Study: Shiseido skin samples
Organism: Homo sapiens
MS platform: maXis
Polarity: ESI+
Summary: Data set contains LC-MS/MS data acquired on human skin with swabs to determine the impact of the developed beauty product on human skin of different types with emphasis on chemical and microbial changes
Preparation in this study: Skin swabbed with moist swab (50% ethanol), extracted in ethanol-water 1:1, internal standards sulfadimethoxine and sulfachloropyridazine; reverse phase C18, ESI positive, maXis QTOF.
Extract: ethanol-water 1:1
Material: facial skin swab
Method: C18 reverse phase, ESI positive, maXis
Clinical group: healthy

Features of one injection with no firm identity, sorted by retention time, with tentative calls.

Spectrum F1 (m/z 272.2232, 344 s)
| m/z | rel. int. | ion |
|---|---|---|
| 272.223 | 52 | precursor |
| 227.194 | 3 |  |
| 183.171 | 8 |  |
| 91.061 | 7 |  |
| 90.093 | 5 | C4H12NO+ loss of C11H18O2 |
| 90.055 | 100 | C3H8NO2+ loss of C12H22O |
Call: [M+H]+ of C15H29NO3; a weak lead is N-Dodecanoyl-N-methylglycine, CCCCCCCCCCCC(=O)N(C)CC(=O)O or something close to it. (p = 0.66).
Ranked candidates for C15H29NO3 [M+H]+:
N-Dodecanoyl-N-methylglycine, CCCCCCCCCCCC(=O)N(C)CC(=O)O, p=66%
2-(dodecanoylamino)propanoic acid, CCCCCCCCCCCC(=O)NC(C)C(=O)O, p=6%
none of these, p=28%

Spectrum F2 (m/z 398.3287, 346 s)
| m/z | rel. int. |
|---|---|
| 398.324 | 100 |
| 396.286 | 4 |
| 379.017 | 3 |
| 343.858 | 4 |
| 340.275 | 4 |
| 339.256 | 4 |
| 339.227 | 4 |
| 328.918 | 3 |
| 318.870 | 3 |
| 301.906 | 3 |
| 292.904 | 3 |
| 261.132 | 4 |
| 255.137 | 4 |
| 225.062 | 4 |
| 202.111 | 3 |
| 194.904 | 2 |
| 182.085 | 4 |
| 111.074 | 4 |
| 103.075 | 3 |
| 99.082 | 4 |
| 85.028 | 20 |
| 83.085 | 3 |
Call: Precursor loses C3H9N to 339.256. Fragments with one fitting formula: 83.085 C6H11+. Tentative formulas, best first: C23H44NO4+ (30% of fragment height).

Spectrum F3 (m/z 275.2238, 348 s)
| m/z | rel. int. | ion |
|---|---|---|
| 273.189 | 5 |  |
| 260.071 | 5 |  |
| 259.212 | 7 |  |
| 258.928 | 5 |  |
| 258.212 | 36 |  |
| 258.043 | 6 |  |
| 257.212 | 100 | C15H29O3+ loss of H2O |
| 257.135 | 8 |  |
| 233.143 | 4 |  |
| 220.200 | 6 |  |
| 219.197 | 6 | C12H27O3+ loss of C3H4O |
| 212.915 | 4 |  |
| 201.187 | 11 | C12H25O2+ loss of C3H6O2 |
| 194.909 | 10 |  |
| 192.907 | 3 |  |
| 184.176 | 20 |  |
| 183.173 | 91 | C12H23O+ loss of C3H8O3 |
| 100.122 | 7 |  |
| 99.120 | 4 |  |
| 97.101 | 8 | C7H13+ loss of C8H18O4 |
| 95.085 | 19 | C7H11+ loss of C8H20O4 |
Call: Probably MG 12:0, C15H30O4, as [M+H]+. This scan alone may not settle the call. (p = 0.74)

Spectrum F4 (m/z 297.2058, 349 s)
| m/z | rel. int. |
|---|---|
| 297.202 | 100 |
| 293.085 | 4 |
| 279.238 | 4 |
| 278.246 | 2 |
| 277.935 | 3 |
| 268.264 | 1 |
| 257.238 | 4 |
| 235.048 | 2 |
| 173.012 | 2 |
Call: Composition C15H30NaO4+; not identified further. Another ion of the same compound would help confirm this.

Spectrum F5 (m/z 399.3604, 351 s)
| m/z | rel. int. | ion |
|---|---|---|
| 399.359 | 27 | precursor |
| 297.299 | 19 |  |
| 296.295 | 100 | C19H38NO+ loss of C4H9NO2 |
Call: Likely pendecamaine, CCCCCCCCCCCCCCCC(=O)NCCC[N+](C)(C)CC(=O)[O-] or a close isomer (C23H46N2O3, [M+H]+). (p = 0.80).
Ranked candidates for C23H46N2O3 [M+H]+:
pendecamaine, CCCCCCCCCCCCCCCC(=O)NCCC[N+](C)(C)CC(=O)[O-], p=80%
none of these, p=20%

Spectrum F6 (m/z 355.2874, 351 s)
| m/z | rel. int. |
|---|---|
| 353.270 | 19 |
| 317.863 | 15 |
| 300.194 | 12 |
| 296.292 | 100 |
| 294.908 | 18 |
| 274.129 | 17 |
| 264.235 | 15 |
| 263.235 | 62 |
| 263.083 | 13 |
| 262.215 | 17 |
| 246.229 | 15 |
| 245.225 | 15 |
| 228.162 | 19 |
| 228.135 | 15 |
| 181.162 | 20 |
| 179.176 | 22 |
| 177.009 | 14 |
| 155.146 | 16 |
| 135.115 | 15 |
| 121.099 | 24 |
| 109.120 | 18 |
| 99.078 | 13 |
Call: Best ion formula, uncertain: C21H39O4+. This scan alone may not settle the call. Much of the strong signal is not assigned to this ion.

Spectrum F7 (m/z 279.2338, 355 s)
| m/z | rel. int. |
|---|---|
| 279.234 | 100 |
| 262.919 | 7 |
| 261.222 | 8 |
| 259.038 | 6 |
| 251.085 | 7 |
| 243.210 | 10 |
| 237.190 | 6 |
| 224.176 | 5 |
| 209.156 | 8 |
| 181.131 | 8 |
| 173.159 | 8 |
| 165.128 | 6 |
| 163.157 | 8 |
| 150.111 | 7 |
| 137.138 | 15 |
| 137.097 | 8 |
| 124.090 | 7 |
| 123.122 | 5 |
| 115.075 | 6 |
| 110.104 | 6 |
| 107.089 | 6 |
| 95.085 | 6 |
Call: Composition C18H31O2+; not identified further. This scan alone may not settle the call.

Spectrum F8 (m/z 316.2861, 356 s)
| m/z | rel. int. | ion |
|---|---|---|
| 316.285 | 100 | precursor |
| 299.908 | 7 |  |
| 299.200 | 3 |  |
| 298.279 | 8 |  |
| 287.926 | 5 |  |
| 257.233 | 4 |  |
| 256.237 | 9 |  |
| 255.235 | 24 | C16H31O2+ loss of C2H7NO |
| 211.203 | 6 |  |
| 150.059 | 4 |  |
| 107.090 | 5 |  |
| 106.086 | 83 | C4H12NO2+ |
| 97.102 | 7 | C7H13+ |
| 88.077 | 26 | C4H10NO+ |
Call: Likely N,N-bis(2-hydroxyethyl)tetradecanamide, CCCCCCCCCCCCCC(=O)N(CCO)CCO or a close isomer (C18H37NO3, [M+H]+). (p = 0.71).
Ranked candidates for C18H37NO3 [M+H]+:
N,N-bis(2-hydroxyethyl)tetradecanamide, CCCCCCCCCCCCCC(=O)N(CCO)CCO, p=71%
none of these, p=29%

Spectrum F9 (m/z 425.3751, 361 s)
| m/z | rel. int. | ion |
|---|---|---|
| 425.374 | 26 | precursor |
| 383.358 | 3 |  |
| 352.314 | 3 |  |
| 323.312 | 32 |  |
| 322.310 | 100 | C21H40NO+ loss of C4H9NO2 |
Call: [M+H]+ of C25H48N2O3; a weak lead is CCCCCCCCC=CCCCCCCCC(=O)NCCC[N+](C)(C)CC(=O)[O-] or something close to it. This scan alone may not settle the call. (p = 0.66).
Ranked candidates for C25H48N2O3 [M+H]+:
CCCCCCCCC=CCCCCCCCC(=O)NCCC[N+](C)(C)CC(=O)[O-], p=66%
none of these, p=34%

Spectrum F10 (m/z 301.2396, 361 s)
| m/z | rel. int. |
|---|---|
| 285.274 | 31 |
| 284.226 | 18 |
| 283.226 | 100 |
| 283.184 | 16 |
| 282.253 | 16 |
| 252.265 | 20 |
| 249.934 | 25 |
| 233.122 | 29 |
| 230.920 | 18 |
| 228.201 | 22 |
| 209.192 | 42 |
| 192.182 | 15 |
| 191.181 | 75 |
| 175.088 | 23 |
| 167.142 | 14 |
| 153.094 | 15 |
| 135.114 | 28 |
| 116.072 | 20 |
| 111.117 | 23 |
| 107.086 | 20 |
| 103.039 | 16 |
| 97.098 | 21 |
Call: Fragments with one fitting formula: 111.117 C8H15+, 103.039 C4H7O3+.

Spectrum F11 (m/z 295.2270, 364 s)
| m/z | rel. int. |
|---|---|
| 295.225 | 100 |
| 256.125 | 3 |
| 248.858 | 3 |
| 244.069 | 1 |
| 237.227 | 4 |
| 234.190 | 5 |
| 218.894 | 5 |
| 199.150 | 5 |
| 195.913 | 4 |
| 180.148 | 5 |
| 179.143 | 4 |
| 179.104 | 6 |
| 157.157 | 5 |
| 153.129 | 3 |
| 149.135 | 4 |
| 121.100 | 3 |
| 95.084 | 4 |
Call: Composition C18H31O3+; not identified further. This scan alone may not settle the call.

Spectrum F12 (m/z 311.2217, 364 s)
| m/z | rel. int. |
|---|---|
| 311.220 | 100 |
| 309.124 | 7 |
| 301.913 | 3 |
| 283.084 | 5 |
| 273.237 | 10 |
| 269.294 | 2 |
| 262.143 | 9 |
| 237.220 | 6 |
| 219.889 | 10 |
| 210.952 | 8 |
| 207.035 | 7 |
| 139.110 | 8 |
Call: Best ion formula, uncertain: C16H32NaO4+. Another ion of the same compound would help confirm this.

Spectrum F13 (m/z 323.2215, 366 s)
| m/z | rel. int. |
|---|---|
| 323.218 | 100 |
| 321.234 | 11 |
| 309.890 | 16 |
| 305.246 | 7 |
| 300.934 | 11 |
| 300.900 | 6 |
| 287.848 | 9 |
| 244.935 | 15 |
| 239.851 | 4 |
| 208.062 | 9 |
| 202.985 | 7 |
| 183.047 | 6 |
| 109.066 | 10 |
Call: Best ion formula, uncertain: C17H32NaO4+. Another ion of the same compound would help confirm this.

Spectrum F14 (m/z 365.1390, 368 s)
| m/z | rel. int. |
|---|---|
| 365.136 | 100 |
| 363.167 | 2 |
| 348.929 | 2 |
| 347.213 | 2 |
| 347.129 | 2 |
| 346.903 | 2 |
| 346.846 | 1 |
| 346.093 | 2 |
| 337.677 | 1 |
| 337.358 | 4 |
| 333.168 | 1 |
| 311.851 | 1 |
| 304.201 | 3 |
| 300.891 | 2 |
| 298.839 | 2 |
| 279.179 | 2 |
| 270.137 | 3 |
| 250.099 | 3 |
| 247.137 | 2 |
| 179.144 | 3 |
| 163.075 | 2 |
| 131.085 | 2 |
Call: Composition C20H22NaO5+; not identified further. Another ion of the same compound would help confirm this.

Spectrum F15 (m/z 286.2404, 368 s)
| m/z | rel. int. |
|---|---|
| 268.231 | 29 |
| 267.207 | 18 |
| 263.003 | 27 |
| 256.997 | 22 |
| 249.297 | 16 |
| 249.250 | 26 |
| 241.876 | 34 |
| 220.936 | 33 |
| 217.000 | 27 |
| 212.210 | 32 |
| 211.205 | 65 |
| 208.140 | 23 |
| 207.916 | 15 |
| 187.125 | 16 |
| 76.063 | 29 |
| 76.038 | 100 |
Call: Precursor loses H2O to 268.231. Fragments with one fitting formula: 76.038 C2H6NO2+.

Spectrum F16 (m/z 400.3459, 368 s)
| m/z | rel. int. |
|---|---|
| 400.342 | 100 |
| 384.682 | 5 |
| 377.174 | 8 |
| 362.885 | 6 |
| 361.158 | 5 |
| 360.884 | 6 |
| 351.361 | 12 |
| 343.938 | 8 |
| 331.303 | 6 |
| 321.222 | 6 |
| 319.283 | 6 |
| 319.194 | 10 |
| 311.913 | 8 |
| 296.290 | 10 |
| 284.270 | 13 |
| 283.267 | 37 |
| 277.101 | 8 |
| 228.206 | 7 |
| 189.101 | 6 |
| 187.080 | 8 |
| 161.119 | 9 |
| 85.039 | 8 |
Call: Best ion formula, uncertain: C23H46NO4+. This scan alone may not settle the call.

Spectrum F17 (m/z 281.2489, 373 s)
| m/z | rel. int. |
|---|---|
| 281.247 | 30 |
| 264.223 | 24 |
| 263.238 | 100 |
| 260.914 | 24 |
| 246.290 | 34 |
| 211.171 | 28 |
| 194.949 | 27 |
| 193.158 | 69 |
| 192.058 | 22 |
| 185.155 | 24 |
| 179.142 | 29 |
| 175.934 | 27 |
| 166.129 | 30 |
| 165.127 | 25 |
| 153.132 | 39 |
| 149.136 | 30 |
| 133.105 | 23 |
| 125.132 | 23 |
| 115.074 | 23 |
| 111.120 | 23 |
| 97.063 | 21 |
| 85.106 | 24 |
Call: A weak lead: FA 18:2, C18H32O2, [M+H]+.

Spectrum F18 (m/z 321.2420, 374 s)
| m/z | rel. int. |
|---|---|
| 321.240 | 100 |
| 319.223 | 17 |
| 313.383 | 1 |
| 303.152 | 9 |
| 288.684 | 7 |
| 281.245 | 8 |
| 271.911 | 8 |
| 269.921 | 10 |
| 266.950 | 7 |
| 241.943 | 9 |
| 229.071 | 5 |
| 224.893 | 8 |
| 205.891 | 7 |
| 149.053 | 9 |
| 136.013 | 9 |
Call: Best ion formula, uncertain: C18H34NaO3+. Another ion of the same compound would help confirm this.

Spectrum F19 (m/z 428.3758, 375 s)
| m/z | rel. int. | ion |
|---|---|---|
| 428.373 | 100 | precursor |
| 426.357 | 11 |  |
| 310.281 | 11 |  |
| 309.279 | 60 | C20H37O2+ loss of C5H13NO2 |
| 85.029 | 2 |  |
Call: [M]+ of C25H50NO4; a weak lead is CCCCCCCCC=CCCCCCCCC(=O)OCC[N+](C)(CCO)CCO or something close to it. (p = 0.57).
Ranked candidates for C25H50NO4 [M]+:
CCCCCCCCC=CCCCCCCCC(=O)OCC[N+](C)(CCO)CCO, p=57%
none of these, p=43%

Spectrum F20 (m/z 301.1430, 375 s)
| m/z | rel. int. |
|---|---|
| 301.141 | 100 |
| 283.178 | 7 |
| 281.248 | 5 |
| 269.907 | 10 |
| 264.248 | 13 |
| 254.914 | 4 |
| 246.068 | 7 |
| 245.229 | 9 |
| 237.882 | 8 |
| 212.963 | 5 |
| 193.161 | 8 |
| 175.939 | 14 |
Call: Composition C16H22NaO4+; not identified further. Another ion of the same compound would help confirm this.

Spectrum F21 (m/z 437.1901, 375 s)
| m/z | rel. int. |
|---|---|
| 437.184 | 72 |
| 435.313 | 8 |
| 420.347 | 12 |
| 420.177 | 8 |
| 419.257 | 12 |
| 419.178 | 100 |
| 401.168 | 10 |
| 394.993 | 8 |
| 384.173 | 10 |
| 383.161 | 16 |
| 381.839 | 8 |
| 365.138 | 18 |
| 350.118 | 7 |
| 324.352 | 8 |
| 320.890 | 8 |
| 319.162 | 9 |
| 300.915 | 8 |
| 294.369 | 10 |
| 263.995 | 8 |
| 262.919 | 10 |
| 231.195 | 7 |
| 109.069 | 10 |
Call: Precursor loses H2O to 419.178, 2 H2O to 401.168, 3 H2O to 383.161. Tentative formulas, best first: C19H30N2NaO8+ (44% of fragment height).

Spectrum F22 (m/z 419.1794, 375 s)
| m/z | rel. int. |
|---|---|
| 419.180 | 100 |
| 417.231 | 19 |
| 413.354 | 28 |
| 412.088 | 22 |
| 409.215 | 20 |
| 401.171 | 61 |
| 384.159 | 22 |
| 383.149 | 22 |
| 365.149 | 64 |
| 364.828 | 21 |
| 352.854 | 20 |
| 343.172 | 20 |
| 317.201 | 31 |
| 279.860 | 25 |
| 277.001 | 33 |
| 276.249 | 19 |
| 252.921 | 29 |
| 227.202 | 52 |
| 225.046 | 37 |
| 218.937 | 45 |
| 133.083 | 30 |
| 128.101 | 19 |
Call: Precursor loses H2O to 401.171, 3 H2O to 365.149.
